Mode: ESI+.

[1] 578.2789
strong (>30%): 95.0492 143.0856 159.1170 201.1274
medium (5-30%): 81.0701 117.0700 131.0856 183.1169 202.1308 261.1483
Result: Likely formula C26H40O13 ([M+NH4]+, ion C26H44NO13+). RT 3.2 min.
Peaks:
261.1483: C16H21O3+
201.1274: C14H17O+
183.1169: C14H15+
159.1170: C12H15+
143.0856: C11H11+
131.0856: C10H11+
117.0700: C9H9+
95.0492: C6H7O+
81.0701: C6H9+

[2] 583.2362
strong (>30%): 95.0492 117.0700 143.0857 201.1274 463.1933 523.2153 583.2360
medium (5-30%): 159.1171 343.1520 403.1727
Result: Ion formula probably C26H40NaO13+. RT 3.2 min.
Peaks:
583.2360: C26H40NaO13+ (precursor)
523.2153: C24H36NaO11+
463.1933: C22H32NaO9+
403.1727: C20H28NaO7+
343.1520: C18H24NaO5+
201.1274: C14H17O+
159.1171: C12H15+
143.0857: C11H11+
117.0700: C9H9+
95.0492: C6H7O+

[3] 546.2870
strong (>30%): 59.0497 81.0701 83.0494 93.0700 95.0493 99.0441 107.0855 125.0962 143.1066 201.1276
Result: Small ions: 107.0855 C8H11+, 93.0700 C7H9+, 83.0494 C5H7O+, 81.0701 C6H9+, 59.0497 C3H7O+. Formula candidates: C33H40NO6+ (100% of fragment height). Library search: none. RT 3.2 min.

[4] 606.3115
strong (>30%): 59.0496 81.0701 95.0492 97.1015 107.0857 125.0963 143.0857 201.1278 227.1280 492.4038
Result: Formula candidates: C28H48NO13+ (95% of fragment height). If right, neutral C28H44O13, [M+NH4]+. Assuming C28H48NO13+: main product ions: 227.1280 C12H19O4+, 201.1278 C14H17O+, 143.0857 C11H11+, 125.0963 C8H13O+, 107.0857 C8H11+, 97.1015 C7H13+, 95.0492 C6H7O+, 81.0701 C6H9+, 59.0496 C3H7O+. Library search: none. RT 3.2 min.

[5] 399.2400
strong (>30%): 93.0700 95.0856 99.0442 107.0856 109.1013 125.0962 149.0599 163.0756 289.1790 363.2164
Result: Ion formula probably C21H35O7+. RT 3.2 min.
Peaks:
363.2164: C21H31O5+
289.1790: C18H25O3+
163.0756: C10H11O2+
149.0599: C9H9O2+
125.0962: C8H13O+
109.1013: C8H13+
107.0856: C8H11+
99.0442: C5H7O2+
95.0856: C7H11+
93.0700: C7H9+

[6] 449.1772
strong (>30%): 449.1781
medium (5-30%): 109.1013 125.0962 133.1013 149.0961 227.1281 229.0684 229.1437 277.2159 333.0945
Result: Likely formula C21H30O9 ([M+Na]+, ion C21H30NaO9+). This ion alone may not settle the call. RT 3.2 min.
Peaks:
449.1781: C21H30NaO9+ (precursor)
333.0945: C15H18NaO7+
277.2159: C18H29O2+
229.1437: C12H21O4+
229.0684: C8H14NaO6+
227.1281: C12H19O4+
149.0961: C10H13O+
133.1013: C10H13+
125.0962: C8H13O+
109.1013: C8H13+

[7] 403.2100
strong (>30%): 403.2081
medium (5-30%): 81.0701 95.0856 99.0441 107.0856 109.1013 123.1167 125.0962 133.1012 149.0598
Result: A weak lead: MG 18:5;O2, C21H32O6, [M+Na]+. This ion alone may not settle the call. RT 3.2 min.
Peaks:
403.2081: C21H32NaO6+ (precursor)
149.0598: C9H9O2+
133.1012: C10H13+
125.0962: C8H13O+
123.1167: C9H15+
109.1013: C8H13+
107.0856: C8H11+
99.0441: C5H7O2+
95.0856: C7H11+
81.0701: C6H9+

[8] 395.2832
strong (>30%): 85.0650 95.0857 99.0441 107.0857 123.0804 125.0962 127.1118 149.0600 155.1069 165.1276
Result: Small ions: 155.1069 C9H15O2+, 107.0857 C8H11+, 95.0857 C7H11+, 85.0650 C5H9O+. Formula candidates: C20H43O5S+ (100% of fragment height). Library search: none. RT 3.2 min.

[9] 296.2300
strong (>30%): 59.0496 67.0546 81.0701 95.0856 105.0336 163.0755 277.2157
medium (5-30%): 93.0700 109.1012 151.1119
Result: Composition C18H31O3+; not identified further. Class: Fatty Acyls. The selected precursor is its M+1 isotope peak. RT 3.2 min.

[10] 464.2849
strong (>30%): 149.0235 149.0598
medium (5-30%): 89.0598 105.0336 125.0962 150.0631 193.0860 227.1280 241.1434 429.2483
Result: Ion formula probably C22H42NO9+. RT 3.2 min.
Peaks:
429.2483: C22H37O8+
241.1434: C13H21O4+
227.1280: C12H19O4+
193.0860: C11H13O3+
149.0598: C9H9O2+
149.0235: C8H5O3+
125.0962: C8H13O+
105.0336: C7H5O+
89.0598: C4H9O2+

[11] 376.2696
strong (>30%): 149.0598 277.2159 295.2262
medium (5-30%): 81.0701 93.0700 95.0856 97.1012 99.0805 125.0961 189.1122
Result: Likely formula C19H34O6 ([M+NH4]+, ion C19H38NO6+). RT 3.2 min.
Peaks:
295.2262: C18H31O3+
277.2159: C18H29O2+
189.1122: C9H17O4+
149.0598: C9H9O2+
125.0961: C8H13O+
99.0805: C6H11O+
97.1012: C7H13+
95.0856: C7H11+
93.0700: C7H9+
81.0701: C6H9+

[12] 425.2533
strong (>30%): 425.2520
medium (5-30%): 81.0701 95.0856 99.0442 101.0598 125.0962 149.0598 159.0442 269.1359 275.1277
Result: Likely formula C23H36O7 ([M+H]+, ion C23H37O7+). A better scan would help confirm this. RT 3.3 min.
Peaks:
425.2520: C23H37O7+ (precursor)
159.0442: C10H7O2+
149.0598: C9H9O2+
125.0962: C8H13O+
101.0598: C5H9O2+
99.0442: C5H7O2+
95.0856: C7H11+
81.0701: C6H9+

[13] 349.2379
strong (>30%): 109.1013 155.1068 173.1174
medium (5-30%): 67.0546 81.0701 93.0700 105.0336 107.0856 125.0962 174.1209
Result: Composition C21H33O4+; not identified further. A better scan would help confirm this. RT 3.3 min.
Peaks:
173.1174: C9H17O3+
155.1068: C9H15O2+
125.0962: C8H13O+
109.1013: C8H13+
107.0856: C8H11+
105.0336: C7H5O+
93.0700: C7H9+
81.0701: C6H9+
67.0546: C5H7+

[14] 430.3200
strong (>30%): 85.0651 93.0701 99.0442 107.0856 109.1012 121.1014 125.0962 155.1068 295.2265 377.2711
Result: Small ions: 121.1014 C9H13+, 109.1012 C8H13+, 107.0856 C8H11+, 93.0701 C7H9+, 85.0651 C5H9O+. No confident formula. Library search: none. RT 3.3 min.

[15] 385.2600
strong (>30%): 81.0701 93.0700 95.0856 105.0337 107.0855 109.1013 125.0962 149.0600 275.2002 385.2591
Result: Likely formula C21H36O6 ([M+H]+, ion C21H37O6+). RT 3.3 min.
Peaks:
385.2591: C21H37O6+ (precursor)
275.2002: C18H27O2+
149.0600: C9H9O2+
125.0962: C8H13O+
109.1013: C8H13+
107.0855: C8H11+
105.0337: C7H5O+
95.0856: C7H11+
93.0700: C7H9+
81.0701: C6H9+

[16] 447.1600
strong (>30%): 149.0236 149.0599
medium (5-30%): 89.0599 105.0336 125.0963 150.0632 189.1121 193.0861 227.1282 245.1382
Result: Small ions: 89.0599 C4H9O2+. Formula candidates: C18H27N2O11+ (96% of fragment height). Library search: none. RT 3.3 min.

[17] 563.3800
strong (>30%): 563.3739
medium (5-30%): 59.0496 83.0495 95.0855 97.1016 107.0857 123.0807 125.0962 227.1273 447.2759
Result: Formula candidates: C29H55O10+ (100% of fragment height). If right, neutral C29H54O10, [M+H]+. Assuming C29H55O10+: main product ions: 447.2759 C26H39O6+, 227.1273 C12H19O4+, 125.0962 C8H13O+, 123.0807 C8H11O+, 107.0857 C8H11+, 97.1016 C7H13+, 95.0855 C7H11+, 83.0495 C5H7O+, 59.0496 C3H7O+. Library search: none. RT 3.3 min.

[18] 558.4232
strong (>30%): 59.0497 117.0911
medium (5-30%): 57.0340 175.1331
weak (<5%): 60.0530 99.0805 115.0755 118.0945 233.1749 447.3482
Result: [M+NH4]+ of C27H56O10, probably PPG (9), CC(O)COC(C)COC(C)COC(C)COC(C)COC(C)COC(C)COC(C)COC(C)CO. Class: Organooxygen compounds. RT 3.3 min.
Ranked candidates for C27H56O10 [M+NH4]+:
PPG (9), CC(O)COC(C)COC(C)COC(C)COC(C)COC(C)COC(C)COC(C)COC(C)CO 0.89
none of these 0.11
Peaks:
233.1749: C12H25O4+
175.1331: C9H19O3+
117.0911: C6H13O2+
59.0497: C3H7O+
57.0340: C3H5O+

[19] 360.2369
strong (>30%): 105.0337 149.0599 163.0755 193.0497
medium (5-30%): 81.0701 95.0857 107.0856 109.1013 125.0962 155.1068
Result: Likely formula C18H30O6 ([M+NH4]+, ion C18H34NO6+). RT 3.3 min.
Peaks:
193.0497: C10H9O4+
163.0755: C10H11O2+
155.1068: C9H15O2+
149.0599: C9H9O2+
125.0962: C8H13O+
109.1013: C8H13+
107.0856: C8H11+
105.0337: C7H5O+
95.0857: C7H11+
81.0701: C6H9+

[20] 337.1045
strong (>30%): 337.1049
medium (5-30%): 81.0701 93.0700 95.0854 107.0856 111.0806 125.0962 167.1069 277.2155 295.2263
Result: Ion formula probably C18H18NaO5+. RT 3.3 min.
Peaks:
337.1049: C18H18NaO5+ (precursor)
167.1069: C10H15O2+
125.0962: C8H13O+
111.0806: C7H11O+
107.0856: C8H11+
95.0854: C7H11+
93.0700: C7H9+
81.0701: C6H9+

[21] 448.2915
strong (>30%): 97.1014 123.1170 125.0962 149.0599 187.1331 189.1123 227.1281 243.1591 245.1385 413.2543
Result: Ion formula probably C22H42NO8+. RT 3.3 min.
Peaks:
413.2543: C22H37O7+
245.1385: C12H21O5+
243.1591: C13H23O4+
227.1281: C12H19O4+
189.1123: C9H17O4+
187.1331: C10H19O3+
149.0599: C9H9O2+
125.0962: C8H13O+
123.1170: C9H15+
97.1014: C7H13+

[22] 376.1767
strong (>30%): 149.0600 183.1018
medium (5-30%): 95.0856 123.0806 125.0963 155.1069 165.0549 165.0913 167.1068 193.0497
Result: Ion formula probably C20H26NO6+. A better scan would help confirm this. RT 3.3 min.
Peaks:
193.0497: C10H9O4+
183.1018: C10H15O3+
167.1068: C10H15O2+
165.0913: C10H13O2+
165.0549: C9H9O3+
155.1069: C9H15O2+
149.0600: C9H9O2+
125.0963: C8H13O+
123.0806: C8H11O+
95.0856: C7H11+

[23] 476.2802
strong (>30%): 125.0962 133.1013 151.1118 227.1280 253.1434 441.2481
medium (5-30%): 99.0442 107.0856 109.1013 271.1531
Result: Small ions: 133.1013 C10H13+, 109.1013 C8H13+, 107.0856 C8H11+. No confident formula. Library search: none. RT 3.3 min.

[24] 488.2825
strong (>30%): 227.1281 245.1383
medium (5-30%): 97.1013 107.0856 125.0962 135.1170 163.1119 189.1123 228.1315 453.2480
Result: Small ions: 135.1170 C10H15+, 107.0856 C8H11+, 97.1013 C7H13+. Formula candidates: C24H42NO9+ (92% of fragment height). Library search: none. RT 3.3 min.

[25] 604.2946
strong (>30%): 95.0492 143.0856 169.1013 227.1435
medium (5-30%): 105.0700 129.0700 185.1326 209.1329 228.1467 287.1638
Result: Likely formula C28H42O13 ([M+NH4]+, ion C28H46NO13+). A better scan would help confirm this. RT 3.3 min.
Peaks:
287.1638: C18H23O3+
227.1435: C16H19O+
209.1329: C16H17+
185.1326: C14H17+
169.1013: C13H13+
143.0856: C11H11+
129.0700: C10H9+
105.0700: C8H9+
95.0492: C6H7O+

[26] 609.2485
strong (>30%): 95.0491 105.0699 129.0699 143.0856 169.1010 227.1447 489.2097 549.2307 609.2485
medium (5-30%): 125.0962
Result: Likely formula C28H42O13 ([M+Na]+, ion C28H42NaO13+). RT 3.3 min.
Peaks:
609.2485: C28H42NaO13+ (precursor)
549.2307: C26H38NaO11+
169.1010: C13H13+
143.0856: C11H11+
129.0699: C10H9+
125.0962: C8H13O+
105.0699: C8H9+
95.0491: C6H7O+

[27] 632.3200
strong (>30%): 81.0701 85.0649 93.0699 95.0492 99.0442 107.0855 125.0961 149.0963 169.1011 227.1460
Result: Small ions: 169.1011 C13H13+, 107.0855 C8H11+, 93.0699 C7H9+, 81.0701 C6H9+. No confident formula. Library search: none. RT 3.3 min.

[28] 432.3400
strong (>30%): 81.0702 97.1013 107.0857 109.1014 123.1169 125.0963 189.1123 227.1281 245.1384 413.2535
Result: Small ions: 123.1169 C9H15+, 109.1014 C8H13+, 107.0857 C8H11+, 97.1013 C7H13+, 81.0702 C6H9+. No confident formula. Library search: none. RT 3.4 min.

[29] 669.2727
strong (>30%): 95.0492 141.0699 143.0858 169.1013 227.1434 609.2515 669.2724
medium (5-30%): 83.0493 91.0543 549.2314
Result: Likely formula C30H46O15 ([M+Na]+, ion C30H46NaO15+). This ion alone may not settle the call. RT 3.4 min.
Peaks:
669.2724: C30H46NaO15+ (precursor)
609.2515: C28H42NaO13+
227.1434: C16H19O+
169.1013: C13H13+
143.0858: C11H11+
141.0699: C11H9+
95.0492: C6H7O+
91.0543: C7H7+
83.0493: C5H7O+

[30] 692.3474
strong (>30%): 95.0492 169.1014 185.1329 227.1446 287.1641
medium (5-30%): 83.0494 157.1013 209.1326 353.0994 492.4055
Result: Small ions: 169.1014 C13H13+, 157.1013 C12H13+, 83.0494 C5H7O+. No confident formula. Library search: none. RT 3.4 min.

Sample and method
Sample origin: Homo sapiens
Mass spectrometer: Q Exactive
Extract: ethanol-water (9:1)
Time: day 2
Method: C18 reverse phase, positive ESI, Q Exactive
Material: arm skin swab
Repository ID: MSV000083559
